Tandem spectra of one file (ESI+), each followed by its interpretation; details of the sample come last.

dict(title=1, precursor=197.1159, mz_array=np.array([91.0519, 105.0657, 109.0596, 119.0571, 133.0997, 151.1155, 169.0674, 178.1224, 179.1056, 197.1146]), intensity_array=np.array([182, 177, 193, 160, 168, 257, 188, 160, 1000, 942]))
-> Neutral losses: H2O to 179.1056, CH2O2 + H2O to 133.0997. Formula candidates: C11H17O3+ (18% of fragment height). Top candidate: [M+H]+ of C11H16O3. Assuming C11H17O3+: fragment formulas: 179.1056 C11H15O2+, 133.0997 C10H13+. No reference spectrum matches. Retention 4.9 min.

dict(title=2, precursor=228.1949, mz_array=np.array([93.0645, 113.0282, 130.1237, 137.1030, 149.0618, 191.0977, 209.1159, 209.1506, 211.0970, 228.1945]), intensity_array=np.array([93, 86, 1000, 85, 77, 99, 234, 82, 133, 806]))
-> Likely formula C13H25NO2 ([M+H]+, ion C13H26NO2+). Estimated probability 0.76. Retention 4.9 min.
Peak assignments: 130.1237 = C7H16NO+ (loss of C6H10O); 228.1945 = precursor

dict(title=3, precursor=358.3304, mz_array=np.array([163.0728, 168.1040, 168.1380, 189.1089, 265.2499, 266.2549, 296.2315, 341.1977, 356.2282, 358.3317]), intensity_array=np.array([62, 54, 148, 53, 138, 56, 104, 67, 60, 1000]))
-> Best ion formula, uncertain: C21H44NO3+. Retention 4.9 min.

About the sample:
Sample origin: Homo sapiens
MS platform: maXis
Clinical group: deceased
Treatment: decomposition of donor body outdoors
Material: skin swab
Extract: 80% methanol
Method: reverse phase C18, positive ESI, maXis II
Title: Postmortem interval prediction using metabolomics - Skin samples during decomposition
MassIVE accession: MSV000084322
